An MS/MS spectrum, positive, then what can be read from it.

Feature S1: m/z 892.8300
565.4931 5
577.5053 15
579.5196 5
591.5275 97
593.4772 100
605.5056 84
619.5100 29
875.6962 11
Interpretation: The ion is C56H110NO6+. Much of the strong signal is not assigned to this ion. Retention time: 1726 s.

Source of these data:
Instrument: LTQ Velos ETD
Study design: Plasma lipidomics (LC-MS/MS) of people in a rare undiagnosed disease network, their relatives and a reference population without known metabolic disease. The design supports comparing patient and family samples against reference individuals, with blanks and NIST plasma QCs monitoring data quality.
Method: LC-MS/MS lipidomics positive mode
Run type: pooled QC
Project: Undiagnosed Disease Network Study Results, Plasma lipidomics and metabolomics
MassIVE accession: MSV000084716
